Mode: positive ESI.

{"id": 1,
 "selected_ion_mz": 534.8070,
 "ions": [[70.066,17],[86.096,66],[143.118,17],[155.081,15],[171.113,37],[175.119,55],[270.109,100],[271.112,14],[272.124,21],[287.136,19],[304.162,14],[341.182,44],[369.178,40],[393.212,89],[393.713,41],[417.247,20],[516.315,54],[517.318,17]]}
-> Fragments with one fitting formula: 155.081 C7H11N2O2+, 143.118 C7H15N2O+, 86.096 C5H12N+, 70.066 C4H8N+. Often a marker: 86.096 (leucine or isoleucine immonium), 70.066 (proline immonium); isomers are possible. Elutes at 206 s.

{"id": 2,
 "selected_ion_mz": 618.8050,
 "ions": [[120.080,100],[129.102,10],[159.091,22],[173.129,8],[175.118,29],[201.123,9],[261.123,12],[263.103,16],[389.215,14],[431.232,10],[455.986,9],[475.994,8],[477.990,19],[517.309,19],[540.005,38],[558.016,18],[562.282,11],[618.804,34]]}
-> Fragments with one fitting formula: 159.091 C10H11N2+. Often a marker: 159.091 (tryptophan immonium); isomers are possible. Elutes at 207 s.

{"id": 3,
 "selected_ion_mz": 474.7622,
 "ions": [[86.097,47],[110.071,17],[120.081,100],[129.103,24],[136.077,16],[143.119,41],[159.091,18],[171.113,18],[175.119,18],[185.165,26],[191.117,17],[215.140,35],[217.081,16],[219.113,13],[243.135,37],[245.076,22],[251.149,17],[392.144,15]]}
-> Fragments with one fitting formula: 159.091 C10H11N2+, 110.071 C5H8N3+, 86.097 C5H12N+. Often a marker: 159.091 (tryptophan immonium), 110.071 (histidine immonium), 86.097 (leucine or isoleucine immonium); isomers are possible. Elutes at 208 s.

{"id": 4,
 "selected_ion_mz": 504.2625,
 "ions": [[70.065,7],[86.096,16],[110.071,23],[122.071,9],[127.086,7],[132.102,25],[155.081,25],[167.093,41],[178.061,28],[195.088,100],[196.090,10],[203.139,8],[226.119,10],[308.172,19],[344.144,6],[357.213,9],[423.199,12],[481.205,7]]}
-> Fragments with one fitting formula: 155.081 C7H11N2O2+, 132.102 C6H14NO2+, 110.071 C5H8N3+, 86.096 C5H12N+, 70.065 C4H8N+. Often a marker: 110.071 (histidine immonium), 86.096 (leucine or isoleucine immonium); isomers are possible. Elutes at 208 s.

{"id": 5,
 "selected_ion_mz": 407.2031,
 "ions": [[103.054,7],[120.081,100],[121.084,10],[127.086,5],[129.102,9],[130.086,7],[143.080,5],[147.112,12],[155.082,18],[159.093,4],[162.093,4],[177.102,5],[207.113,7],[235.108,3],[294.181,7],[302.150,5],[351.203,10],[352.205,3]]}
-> Fragments with one fitting formula: 147.112 C6H15N2O2+, 103.054 C8H7+. Elutes at 208 s.

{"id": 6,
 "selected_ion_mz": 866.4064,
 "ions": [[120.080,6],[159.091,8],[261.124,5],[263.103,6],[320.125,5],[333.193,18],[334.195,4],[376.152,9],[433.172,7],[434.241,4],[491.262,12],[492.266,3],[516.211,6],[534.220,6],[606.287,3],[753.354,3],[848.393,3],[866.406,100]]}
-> Ion formula probably C41H56N9O12+. Confidence 0.64. Elutes at 210 s.
Annotated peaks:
- m/z 159.091 C10H11N2+
- m/z 261.124 C14H17N2O3+
- m/z 263.103 C14H11N6+
- m/z 848.393 C41H54N9O11+ (loss of H2O)
- m/z 866.406 C41H56N9O12+ precursor

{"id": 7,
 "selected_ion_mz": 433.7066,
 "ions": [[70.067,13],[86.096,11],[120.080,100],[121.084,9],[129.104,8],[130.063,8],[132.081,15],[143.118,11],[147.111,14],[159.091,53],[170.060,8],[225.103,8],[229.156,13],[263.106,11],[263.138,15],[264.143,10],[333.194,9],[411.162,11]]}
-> Fragments with one fitting formula: 159.091 C10H11N2+, 143.118 C7H15N2O+, 132.081 C9H10N+, 86.096 C5H12N+. Often a marker: 159.091 (tryptophan immonium); isomers are possible. Elutes at 210 s.

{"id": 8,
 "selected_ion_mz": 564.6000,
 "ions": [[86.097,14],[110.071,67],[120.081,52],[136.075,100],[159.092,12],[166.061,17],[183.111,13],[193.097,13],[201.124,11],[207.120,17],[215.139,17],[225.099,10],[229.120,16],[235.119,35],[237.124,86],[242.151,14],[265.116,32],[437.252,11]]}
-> No annotation. Elutes at 211 s.

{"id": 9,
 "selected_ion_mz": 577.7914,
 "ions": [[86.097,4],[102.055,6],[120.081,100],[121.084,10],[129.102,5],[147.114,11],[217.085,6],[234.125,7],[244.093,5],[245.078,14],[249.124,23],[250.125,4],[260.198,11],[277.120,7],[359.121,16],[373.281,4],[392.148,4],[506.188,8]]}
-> Fragments with one fitting formula: 102.055 C4H8NO2+. Elutes at 211 s.

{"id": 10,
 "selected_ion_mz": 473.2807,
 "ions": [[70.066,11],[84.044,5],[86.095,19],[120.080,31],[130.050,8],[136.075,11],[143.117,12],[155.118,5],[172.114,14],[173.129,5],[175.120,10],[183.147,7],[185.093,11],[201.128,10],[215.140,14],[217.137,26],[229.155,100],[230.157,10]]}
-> C22H41N4O5S+; most likely C22H40N4O5S as [M+H]+. No structure assigned. A better scan would help confirm this. Confidence 0.78. Elutes at 212 s.
Annotated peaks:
- m/z 70.066 C4H8N+
- m/z 84.044 C4H6NO+
- m/z 86.095 C5H12N+
- m/z 130.050 C5H8NO3+
- m/z 136.075 C8H10NO+
- m/z 143.117 C7H15N2O+
- m/z 155.118 C8H15N2O+
- m/z 172.114 C9H18NS+
- m/z 173.129 C8H17N2O2+
- m/z 201.128 C14H17O+
- m/z 217.137 C10H21N2OS+
- m/z 229.155 C11H21N2O3+

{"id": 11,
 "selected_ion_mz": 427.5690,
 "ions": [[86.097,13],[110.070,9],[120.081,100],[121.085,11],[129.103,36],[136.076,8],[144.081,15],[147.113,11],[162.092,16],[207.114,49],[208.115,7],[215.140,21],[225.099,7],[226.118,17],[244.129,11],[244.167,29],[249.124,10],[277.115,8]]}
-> Fragments with one fitting formula: 147.113 C6H15N2O2+, 144.081 C10H10N+, 136.076 C8H10NO+, 110.070 C5H8N3+. Elutes at 212 s.

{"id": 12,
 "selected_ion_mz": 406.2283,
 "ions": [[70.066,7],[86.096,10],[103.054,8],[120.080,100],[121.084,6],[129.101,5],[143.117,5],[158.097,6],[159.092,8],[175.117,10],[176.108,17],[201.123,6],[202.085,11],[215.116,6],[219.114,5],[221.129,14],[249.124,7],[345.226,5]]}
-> Fragments with one fitting formula: 103.054 C8H7+, 86.096 C5H12N+, 70.066 C4H8N+. Elutes at 212 s.

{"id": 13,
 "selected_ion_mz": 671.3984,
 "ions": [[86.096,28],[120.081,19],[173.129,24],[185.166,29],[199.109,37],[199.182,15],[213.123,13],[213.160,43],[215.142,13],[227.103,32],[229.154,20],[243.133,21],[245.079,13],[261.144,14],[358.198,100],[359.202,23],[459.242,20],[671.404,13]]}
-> C31H55N6O10+; most likely C31H54N6O10 as [M+H]+. No structure assigned. Confidence 0.88. Elutes at 212 s.
Annotated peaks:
- m/z 86.096 C5H12N+
- m/z 199.109 C12H13N3+•
- m/z 213.123 C10H17N2O3+
- m/z 213.160 C11H21N2O2+
- m/z 215.142 C15H19O+
- m/z 229.154 C11H21N2O3+
- m/z 245.079 C14H13O4+
- m/z 261.144 C11H21N2O5+
- m/z 459.242 C20H35N4O8+

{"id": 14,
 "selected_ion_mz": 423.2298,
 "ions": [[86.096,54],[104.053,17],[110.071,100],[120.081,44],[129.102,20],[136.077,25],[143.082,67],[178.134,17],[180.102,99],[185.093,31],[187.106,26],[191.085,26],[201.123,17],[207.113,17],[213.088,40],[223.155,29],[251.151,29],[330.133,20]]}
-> Fragments with one fitting formula: 86.096 C5H12N+. Often a marker: 86.096 (leucine or isoleucine immonium); isomers are possible. Elutes at 213 s.

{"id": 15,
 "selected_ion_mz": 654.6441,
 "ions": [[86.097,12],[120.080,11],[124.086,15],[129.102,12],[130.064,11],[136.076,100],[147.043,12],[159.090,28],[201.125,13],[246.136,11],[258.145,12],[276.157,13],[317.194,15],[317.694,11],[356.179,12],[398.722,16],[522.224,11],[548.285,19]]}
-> Fragments with one fitting formula: 136.076 C8H10NO+, 124.086 C6H10N3+, 86.097 C5H12N+. Often a marker: 136.076 (tyrosine immonium); isomers are possible. Elutes at 214 s.

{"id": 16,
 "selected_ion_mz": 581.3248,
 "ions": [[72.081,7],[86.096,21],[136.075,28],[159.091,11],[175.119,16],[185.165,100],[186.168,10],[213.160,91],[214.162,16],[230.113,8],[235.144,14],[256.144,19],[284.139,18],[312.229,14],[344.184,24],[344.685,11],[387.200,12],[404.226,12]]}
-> Fragments with one fitting formula: 159.091 C10H11N2+, 86.096 C5H12N+, 72.081 C4H10N+. Often a marker: 86.096 (leucine or isoleucine immonium); isomers are possible. Elutes at 215 s.

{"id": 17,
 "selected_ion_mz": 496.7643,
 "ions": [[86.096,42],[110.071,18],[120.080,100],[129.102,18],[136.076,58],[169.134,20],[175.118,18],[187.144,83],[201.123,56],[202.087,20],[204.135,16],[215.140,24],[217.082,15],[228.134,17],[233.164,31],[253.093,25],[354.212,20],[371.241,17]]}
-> Fragments with one fitting formula: 136.076 C8H10NO+, 110.071 C5H8N3+, 86.096 C5H12N+. Often a marker: 136.076 (tyrosine immonium), 110.071 (histidine immonium), 86.096 (leucine or isoleucine immonium); isomers are possible. Elutes at 216 s.

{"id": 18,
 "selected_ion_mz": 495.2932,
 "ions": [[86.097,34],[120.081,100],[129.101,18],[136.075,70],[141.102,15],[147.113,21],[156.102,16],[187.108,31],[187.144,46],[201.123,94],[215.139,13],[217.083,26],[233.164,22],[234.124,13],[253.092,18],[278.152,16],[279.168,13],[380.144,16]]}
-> Fragments with one fitting formula: 156.102 C8H14NO2+, 141.102 C7H13N2O+, 86.097 C5H12N+. Often a marker: 86.097 (leucine or isoleucine immonium); isomers are possible. Elutes at 217 s.

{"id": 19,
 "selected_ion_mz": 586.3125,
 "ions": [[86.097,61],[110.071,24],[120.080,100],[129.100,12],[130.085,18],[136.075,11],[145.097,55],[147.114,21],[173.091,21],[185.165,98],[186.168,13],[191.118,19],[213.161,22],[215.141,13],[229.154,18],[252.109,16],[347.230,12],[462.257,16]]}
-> Fragments with one fitting formula: 173.091 C7H13N2O3+, 145.097 C6H13N2O2+, 136.075 C8H10NO+, 110.071 C5H8N3+, 86.097 C5H12N+. Often a marker: 110.071 (histidine immonium), 86.097 (leucine or isoleucine immonium); isomers are possible. Elutes at 218 s.

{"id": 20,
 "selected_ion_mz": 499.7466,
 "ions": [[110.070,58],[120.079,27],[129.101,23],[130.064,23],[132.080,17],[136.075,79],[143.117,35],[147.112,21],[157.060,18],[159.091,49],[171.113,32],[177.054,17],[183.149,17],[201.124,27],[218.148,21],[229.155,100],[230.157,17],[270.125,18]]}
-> Fragments with one fitting formula: 171.113 C8H15N2O2+, 159.091 C10H11N2+, 157.060 C6H9N2O3+, 147.112 C6H15N2O2+, 132.080 C9H10N+, 130.064 C9H8N+. Often a marker: 159.091 (tryptophan immonium), 130.064 (indole methylene); isomers are possible. Elutes at 218 s.

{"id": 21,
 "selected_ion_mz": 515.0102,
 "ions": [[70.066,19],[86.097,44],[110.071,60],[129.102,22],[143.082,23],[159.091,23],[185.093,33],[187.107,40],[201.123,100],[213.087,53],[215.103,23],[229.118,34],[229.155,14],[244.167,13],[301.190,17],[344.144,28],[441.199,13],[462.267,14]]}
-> Fragments with one fitting formula: 159.091 C10H11N2+, 86.097 C5H12N+, 70.066 C4H8N+. Often a marker: 159.091 (tryptophan immonium), 86.097 (leucine or isoleucine immonium), 70.066 (proline immonium); isomers are possible. Elutes at 220 s.

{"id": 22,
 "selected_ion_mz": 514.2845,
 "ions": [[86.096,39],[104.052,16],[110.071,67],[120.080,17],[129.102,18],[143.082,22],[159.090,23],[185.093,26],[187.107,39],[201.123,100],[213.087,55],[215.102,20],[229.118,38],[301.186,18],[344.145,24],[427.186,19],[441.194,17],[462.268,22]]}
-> Composition C26H44NO7S+; not identified further. A better scan would help confirm this. Some main peaks are unassigned, so the spectrum may be mixed. Elutes at 220 s.

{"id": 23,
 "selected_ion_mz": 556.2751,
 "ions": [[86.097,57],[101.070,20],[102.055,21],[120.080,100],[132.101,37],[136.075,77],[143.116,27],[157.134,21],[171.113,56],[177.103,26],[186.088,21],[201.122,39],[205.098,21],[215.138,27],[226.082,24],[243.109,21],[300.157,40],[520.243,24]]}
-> Fragments with one fitting formula: 102.055 C4H8NO2+, 101.070 C4H9N2O+, 86.097 C5H12N+. Often a marker: 86.097 (leucine or isoleucine immonium); isomers are possible. Elutes at 220 s.

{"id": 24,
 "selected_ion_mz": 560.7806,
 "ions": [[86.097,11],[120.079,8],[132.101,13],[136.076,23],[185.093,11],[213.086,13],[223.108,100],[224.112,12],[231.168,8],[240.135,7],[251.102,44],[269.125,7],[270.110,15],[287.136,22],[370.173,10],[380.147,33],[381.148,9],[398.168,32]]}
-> Fragments with one fitting formula: 136.076 C8H10NO+, 86.097 C5H12N+. Often a marker: 136.076 (tyrosine immonium); isomers are possible. Elutes at 223 s.

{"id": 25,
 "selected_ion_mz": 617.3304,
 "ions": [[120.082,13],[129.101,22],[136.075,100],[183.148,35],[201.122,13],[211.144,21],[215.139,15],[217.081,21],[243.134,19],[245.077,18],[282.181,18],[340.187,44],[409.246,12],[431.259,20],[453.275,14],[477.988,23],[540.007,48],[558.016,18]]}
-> Not annotated. Elutes at 226 s.

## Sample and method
Organism: Mus musculus
MS platform: impact
Method: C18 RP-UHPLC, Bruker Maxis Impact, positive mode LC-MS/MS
Keywords: GNPS, Metabolomics, mus musculus
